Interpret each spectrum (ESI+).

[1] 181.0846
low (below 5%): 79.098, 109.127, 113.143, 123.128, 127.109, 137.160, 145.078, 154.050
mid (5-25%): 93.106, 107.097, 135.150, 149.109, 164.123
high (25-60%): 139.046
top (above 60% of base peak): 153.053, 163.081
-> Ion formula probably C10H13O3+. This scan alone may not settle the call. Much of the strong signal is not assigned to this ion. Retention time: 11.1 min.

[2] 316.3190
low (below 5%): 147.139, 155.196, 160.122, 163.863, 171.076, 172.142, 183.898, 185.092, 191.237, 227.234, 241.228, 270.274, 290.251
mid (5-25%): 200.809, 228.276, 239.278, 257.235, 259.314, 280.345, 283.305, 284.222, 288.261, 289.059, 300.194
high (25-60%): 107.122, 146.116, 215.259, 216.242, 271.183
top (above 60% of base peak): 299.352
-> Ion formula probably C19H42NO2+. This scan alone may not settle the call. Much of the strong signal is not assigned to this ion. Retention time: 11.2 min.

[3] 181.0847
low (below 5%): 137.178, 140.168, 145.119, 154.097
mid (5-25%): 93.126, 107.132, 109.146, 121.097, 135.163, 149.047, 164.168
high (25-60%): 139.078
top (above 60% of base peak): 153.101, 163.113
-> Ion formula probably C10H13O3+. This scan alone may not settle the call. Much of the strong signal is not assigned to this ion. Retention time: 11.2 min.

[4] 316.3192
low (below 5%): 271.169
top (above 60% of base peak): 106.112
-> Ion formula probably C19H42NO2+. This scan alone may not settle the call. Much of the strong signal is not assigned to this ion. Retention time: 11.2 min.

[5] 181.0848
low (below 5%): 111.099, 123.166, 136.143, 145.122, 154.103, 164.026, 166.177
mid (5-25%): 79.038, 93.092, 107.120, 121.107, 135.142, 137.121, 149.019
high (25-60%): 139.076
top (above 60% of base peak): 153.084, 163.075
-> Ion formula probably C10H13O3+. This scan alone may not settle the call. Confidence 0.79. Retention time: 11.2 min.
Peak formulas, by exact mass: 79.038 = C2H7O3+; 139.076 = C8H11O2+ (C2H2O lost); 163.075 = C10H11O2+ (H2O lost)

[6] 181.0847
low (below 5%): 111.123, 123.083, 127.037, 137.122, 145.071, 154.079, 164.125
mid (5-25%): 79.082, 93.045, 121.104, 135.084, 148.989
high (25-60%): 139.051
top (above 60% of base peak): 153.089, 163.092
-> Ion formula probably C10H13O3+. This scan alone may not settle the call. Much of the strong signal is not assigned to this ion. Retention time: 11.2 min.

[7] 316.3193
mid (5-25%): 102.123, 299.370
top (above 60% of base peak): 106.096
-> Ion formula probably C19H42NO2+. This scan alone may not settle the call. Much of the strong signal is not assigned to this ion. Retention time: 11.2 min.

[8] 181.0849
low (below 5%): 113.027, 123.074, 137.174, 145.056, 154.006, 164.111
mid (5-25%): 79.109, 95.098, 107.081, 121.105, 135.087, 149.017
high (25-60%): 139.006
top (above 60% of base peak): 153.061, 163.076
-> Ion formula probably C10H13O3+. This scan alone may not settle the call. Much of the strong signal is not assigned to this ion. Retention time: 11.2 min.

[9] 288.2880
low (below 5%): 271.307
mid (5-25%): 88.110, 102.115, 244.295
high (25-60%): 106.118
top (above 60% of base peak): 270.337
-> Ion formula probably C17H38NO2+. This scan alone may not settle the call. Much of the strong signal is not assigned to this ion. Retention time: 11.2 min.

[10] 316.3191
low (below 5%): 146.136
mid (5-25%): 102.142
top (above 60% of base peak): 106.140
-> Ion formula probably C19H42NO2+. This scan alone may not settle the call. Much of the strong signal is not assigned to this ion. Retention time: 11.2 min.

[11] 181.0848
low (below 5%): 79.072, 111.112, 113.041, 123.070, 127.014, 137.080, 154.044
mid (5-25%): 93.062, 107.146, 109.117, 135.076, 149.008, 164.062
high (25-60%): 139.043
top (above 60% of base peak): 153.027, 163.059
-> Ion formula probably C10H13O3+. This scan alone may not settle the call. Much of the strong signal is not assigned to this ion. Retention time: 11.2 min.

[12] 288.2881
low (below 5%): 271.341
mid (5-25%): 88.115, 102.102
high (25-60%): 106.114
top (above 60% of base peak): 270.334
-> Ion formula probably C17H38NO2+. This scan alone may not settle the call. Much of the strong signal is not assigned to this ion. Retention time: 11.2 min.

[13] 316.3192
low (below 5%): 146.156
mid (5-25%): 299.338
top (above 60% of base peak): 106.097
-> Ion formula probably C19H42NO2+. This scan alone may not settle the call. Much of the strong signal is not assigned to this ion. Retention time: 11.2 min.

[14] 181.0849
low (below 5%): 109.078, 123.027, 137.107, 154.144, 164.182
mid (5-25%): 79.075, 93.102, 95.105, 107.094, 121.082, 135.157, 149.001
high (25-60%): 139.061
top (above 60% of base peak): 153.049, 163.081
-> Ion formula probably C10H13O3+. This scan alone may not settle the call. Much of the strong signal is not assigned to this ion. Retention time: 11.2 min.

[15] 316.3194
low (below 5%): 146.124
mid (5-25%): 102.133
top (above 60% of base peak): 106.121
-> Ion formula probably C19H42NO2+. This scan alone may not settle the call. Much of the strong signal is not assigned to this ion. Retention time: 11.2 min.

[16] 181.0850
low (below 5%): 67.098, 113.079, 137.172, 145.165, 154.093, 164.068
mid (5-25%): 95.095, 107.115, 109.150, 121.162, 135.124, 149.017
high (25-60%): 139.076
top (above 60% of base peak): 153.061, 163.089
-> Ion formula probably C10H13O3+. This scan alone may not settle the call. Much of the strong signal is not assigned to this ion. Retention time: 11.2 min.

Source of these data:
Acquired on: LTQ Orbitrap Velos (Thermo Scientific)
Sample: run type: pooled QC
Study: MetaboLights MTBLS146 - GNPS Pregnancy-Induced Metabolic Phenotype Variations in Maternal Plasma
